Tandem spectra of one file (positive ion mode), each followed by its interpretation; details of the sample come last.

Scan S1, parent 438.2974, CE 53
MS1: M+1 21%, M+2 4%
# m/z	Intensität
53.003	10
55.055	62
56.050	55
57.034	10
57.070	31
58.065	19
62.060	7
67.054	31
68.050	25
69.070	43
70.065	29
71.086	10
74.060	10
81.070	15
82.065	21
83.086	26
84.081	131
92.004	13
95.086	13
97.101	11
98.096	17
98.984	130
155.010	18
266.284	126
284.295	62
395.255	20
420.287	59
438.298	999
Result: A weak lead: LPE O-16:1, C21H44NO6P, [M+H]+. Elutes at 461 s.
Fragment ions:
  53.003: C3HO+
  55.055: C4H7+
  56.050: C3H6N+
  57.034: C3H5O+
  57.070: C4H9+
  58.065: C3H8N+
  62.060: C2H8NO+
  67.054: C5H7+
  68.050: C4H6N+
  69.070: C5H9+
  70.065: C4H8N+
  71.086: C5H11+
  74.060: C3H8NO+
  81.070: C6H9+
  82.065: C5H8N+
  83.086: C6H11+
  84.081: C5H10N+
  95.086: C7H11+
  97.101: C7H13+
  98.096: C6H12N+
  98.984: H4O4P+
  155.010: C3H8O5P+
  266.284: C18H36N+
  284.295: C18H38NO+
  395.255: C19H40O6P+ loss of C2H5N
  420.287: C21H43NO5P+ loss of H2O
  438.298: precursor

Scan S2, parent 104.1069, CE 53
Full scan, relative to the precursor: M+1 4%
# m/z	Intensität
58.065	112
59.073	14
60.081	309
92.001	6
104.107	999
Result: [M]+ of C5H14NO; best candidate, uncertain: Choline, C[N+](C)(C)CCO. Class: Organonitrogen compounds. Elutes at 461 s.
Chance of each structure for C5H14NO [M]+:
  Choline, C[N+](C)(C)CCO, p=0.66
  none of these, p=0.34
Fragment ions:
  58.065: C3H8N+ loss of C2H6O
  60.081: C3H10N+ loss of C2H4O
  104.107: precursor

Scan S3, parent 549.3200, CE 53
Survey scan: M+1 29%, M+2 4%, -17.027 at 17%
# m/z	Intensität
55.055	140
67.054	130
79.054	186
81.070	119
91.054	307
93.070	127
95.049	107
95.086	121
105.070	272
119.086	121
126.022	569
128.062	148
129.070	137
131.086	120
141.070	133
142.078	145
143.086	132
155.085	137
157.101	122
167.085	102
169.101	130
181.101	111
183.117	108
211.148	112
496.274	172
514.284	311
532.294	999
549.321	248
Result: Tentative composition C26H49N2O8S+. The call may need more than this one scan. Elutes at 461 s.
Fragment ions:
  55.055: C4H7+
  67.054: C5H7+
  79.054: C6H7+
  81.070: C6H9+
  91.054: C7H7+
  93.070: C7H9+
  95.049: C6H7O+
  95.086: C7H11+
  105.070: C8H9+
  119.086: C9H11+
  126.022: C2H8NO3S+
  128.062: C10H8+•
  129.070: C10H9+
  131.086: C10H11+
  141.070: C11H9+
  142.078: C11H10+•
  143.086: C11H11+
  155.085: C12H11+
  157.101: C12H13+
  169.101: C13H13+
  183.117: C14H15+
  211.148: C16H19+
  496.274: C26H42NO6S+ loss of 2 H2O + NH3
  514.284: C26H44NO7S+ loss of H2O + NH3
  532.294: C26H46NO8S+ loss of NH3
  549.321: precursor

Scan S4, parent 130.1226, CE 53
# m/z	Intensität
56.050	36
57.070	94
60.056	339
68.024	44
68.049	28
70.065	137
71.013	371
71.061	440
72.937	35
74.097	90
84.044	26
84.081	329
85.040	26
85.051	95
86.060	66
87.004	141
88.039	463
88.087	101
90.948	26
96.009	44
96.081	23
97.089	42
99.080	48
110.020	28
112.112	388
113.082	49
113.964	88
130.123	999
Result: Likely formula C7H15NO ([M+H]+, ion C7H16NO+). The spectrum may be mixed. Elutes at 461 s.

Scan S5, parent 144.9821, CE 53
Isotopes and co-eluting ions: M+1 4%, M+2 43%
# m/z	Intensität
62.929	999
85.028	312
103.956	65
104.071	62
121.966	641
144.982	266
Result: Likely inorganic or metal-containing ion. Elutes at 464 s.

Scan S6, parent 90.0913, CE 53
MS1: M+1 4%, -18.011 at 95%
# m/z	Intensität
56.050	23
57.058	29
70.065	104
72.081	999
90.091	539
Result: Likely Dimethylethanolamine, CN(C)CCO (C4H11NO, [M+H]+). Elutes at 464 s.
Chance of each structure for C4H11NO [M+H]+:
  Dimethylethanolamine, CN(C)CCO, p=0.77
  none of these, p=0.23
Fragment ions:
  72.081: C4H10N+ loss of H2O
  90.091: precursor

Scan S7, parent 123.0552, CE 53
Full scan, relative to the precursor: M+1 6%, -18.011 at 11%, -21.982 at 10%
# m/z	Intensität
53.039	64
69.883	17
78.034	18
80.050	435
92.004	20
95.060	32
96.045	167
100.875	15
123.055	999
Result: [M+H]+ of C6H6N2O; probably Nicotinamide, NC(=O)c1cccnc1 or a near isomer. Elutes at 464 s.
Chance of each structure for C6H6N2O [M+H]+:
  Nicotinamide, NC(=O)c1cccnc1, p=0.45
  none of these, p=0.55
Fragment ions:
  53.039: C4H5+ loss of C2H2N2O
  78.034: C5H4N+ loss of CH3NO
  80.050: C5H6N+ loss of HNCO
  95.060: C5H7N2+ loss of CO
  96.045: C5H6NO+ loss of HCN
  123.055: precursor

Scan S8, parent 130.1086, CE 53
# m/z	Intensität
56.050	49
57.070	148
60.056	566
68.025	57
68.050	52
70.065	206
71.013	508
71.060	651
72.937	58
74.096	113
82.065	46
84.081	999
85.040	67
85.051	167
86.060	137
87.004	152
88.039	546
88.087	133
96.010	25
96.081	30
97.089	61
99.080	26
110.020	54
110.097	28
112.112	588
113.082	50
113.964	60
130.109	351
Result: Likely formula C4H11N5 ([M+H]+, ion C4H12N5+). The spectrum may be mixed. Elutes at 464 s.

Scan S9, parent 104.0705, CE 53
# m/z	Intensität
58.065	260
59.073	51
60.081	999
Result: Likely formula C4H9NO2 ([M+H]+, ion C4H10NO2+). The spectrum may be mixed. Elutes at 464 s.
Fragment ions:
  58.065: C3H8N+ loss of CH2O2
  60.081: C3H10N+ loss of CO2

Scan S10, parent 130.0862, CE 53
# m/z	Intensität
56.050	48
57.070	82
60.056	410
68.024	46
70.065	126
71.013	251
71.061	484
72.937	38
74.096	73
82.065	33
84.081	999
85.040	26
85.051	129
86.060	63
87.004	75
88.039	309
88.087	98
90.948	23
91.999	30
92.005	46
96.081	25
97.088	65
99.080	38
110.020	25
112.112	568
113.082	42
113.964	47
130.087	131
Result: Likely formula C6H11NO2 ([M+H]+, ion C6H12NO2+). The spectrum may be mixed. Elutes at 467 s.
Fragment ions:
  56.050: C3H6N+ loss of C3H6O2
  57.070: C4H9+ loss of C2H3NO2
  70.065: C4H8N+ loss of C2H4O2
  71.013: C3H3O2+ loss of C3H9N
  74.096: C4H12N+ loss of C2O2
  84.081: C5H10N+ loss of CH2O2
  86.060: C4H8NO+ loss of C2H4O
  88.039: C3H6NO2+ loss of C3H6
  130.087: precursor

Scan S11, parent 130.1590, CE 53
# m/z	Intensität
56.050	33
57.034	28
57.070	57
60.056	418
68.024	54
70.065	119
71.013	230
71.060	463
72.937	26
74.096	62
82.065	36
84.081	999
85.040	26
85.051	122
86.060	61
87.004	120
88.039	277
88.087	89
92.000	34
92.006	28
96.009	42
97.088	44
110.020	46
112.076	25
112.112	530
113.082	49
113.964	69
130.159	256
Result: The ion is C8H20N+. Much of the strong signal is not assigned to this ion. The spectrum may be mixed. Elutes at 468 s.

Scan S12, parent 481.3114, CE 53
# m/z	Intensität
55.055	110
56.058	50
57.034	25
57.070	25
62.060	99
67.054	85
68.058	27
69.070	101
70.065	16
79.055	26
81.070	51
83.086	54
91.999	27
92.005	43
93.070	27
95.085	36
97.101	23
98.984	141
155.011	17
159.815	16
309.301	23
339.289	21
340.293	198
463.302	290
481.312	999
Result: The ion is C23H47NO7P+. What was isolated is the M+1 isotope of that ion. Elutes at 468 s.

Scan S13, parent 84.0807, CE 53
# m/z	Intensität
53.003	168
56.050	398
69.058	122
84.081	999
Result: Likely formula C5H9N ([M+H]+, ion C5H10N+). The spectrum may be mixed. Elutes at 470 s.
Chance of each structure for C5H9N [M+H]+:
  Pentanenitrile, CCCCC#N, p=0.17
  1-methyl-1-azaspiro[2.2]pentane, CN1CC12CC2, p=0.04
  2-ethylcyclopropan-1-imine, CCC1CC1=N, p=0.03
  none of these, p=0.76
Fragment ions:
  56.050: C3H6N+ loss of C2H4
  84.081: precursor

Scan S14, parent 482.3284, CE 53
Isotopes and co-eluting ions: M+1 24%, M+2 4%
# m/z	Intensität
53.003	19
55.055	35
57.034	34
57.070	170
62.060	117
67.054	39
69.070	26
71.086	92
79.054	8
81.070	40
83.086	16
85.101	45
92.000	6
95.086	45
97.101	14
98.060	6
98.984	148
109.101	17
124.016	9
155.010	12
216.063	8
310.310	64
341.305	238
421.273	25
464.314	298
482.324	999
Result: Low-mass fragments fit 109.101 C8H13+, 95.086 C7H11+, 85.101 C6H13+, 83.086 C6H11+, 81.070 C6H9+, 71.086 C5H11+, 69.070 C5H9+, 67.054 C5H7+, 62.060 C2H8NO+, 57.070 C4H9+, 57.034 C3H5O+, 55.055 C4H7+. Elutes at 470 s.

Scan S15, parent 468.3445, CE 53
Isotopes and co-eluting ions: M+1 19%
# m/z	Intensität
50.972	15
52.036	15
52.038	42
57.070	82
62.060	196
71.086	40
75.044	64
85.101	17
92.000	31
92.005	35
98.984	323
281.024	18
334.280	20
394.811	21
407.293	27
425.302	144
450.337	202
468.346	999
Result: A weak lead: LPE O-18:0, C23H50NO6P, [M+H]+. Elutes at 474 s.
Fragment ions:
  57.070: C4H9+
  62.060: C2H8NO+
  71.086: C5H11+
  75.044: C3H7O2+
  85.101: C6H13+
  98.984: H4O4P+
  407.293: C21H44O5P+ loss of C2H7NO
  425.302: C21H46O6P+ loss of C2H5N
  468.346: precursor

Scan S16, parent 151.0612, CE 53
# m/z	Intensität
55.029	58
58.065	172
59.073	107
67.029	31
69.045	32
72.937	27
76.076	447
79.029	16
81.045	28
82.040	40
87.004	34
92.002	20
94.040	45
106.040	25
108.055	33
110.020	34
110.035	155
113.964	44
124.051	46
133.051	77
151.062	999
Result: The ion is C6H7N4O+. A better scan would help confirm this. Elutes at 477 s.

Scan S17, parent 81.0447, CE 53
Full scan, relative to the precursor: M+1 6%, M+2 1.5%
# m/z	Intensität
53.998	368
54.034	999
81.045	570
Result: Likely formula C4H4N2 ([M+H]+, ion C4H5N2+). Elutes at 480 s.
Chance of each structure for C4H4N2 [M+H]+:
  Pyrimidine, c1cncnc1, p=0.29
  Pyridazine, c1ccnnc1, p=0.07
  Pyrazine, c1cnccn1, p=0.07
  none of these, p=0.57
Fragment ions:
  54.034: C3H4N+ loss of HCN
  81.045: precursor

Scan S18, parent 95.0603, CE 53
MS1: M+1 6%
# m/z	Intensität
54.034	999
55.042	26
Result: The ion is C5H7N2+. Elutes at 480 s.
Fragment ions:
  54.034: C3H4N+ loss of C2H3N

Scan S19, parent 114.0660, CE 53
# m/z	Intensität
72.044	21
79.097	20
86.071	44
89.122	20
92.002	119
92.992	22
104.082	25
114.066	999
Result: Tentative composition C4H8N3O+. Elutes at 480 s.

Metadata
Species: Mus musculus
Acquired on: Thermo Q Exactive Orbitrap
Study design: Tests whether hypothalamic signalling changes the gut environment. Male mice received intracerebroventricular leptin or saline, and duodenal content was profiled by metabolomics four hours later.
Time: 4 h after injection
Treatment: intracerebroventricular leptin
Material: duodenum intestinal content
Dose: 3 µg per mouse
This injection: sample source: Intestinal content
Title: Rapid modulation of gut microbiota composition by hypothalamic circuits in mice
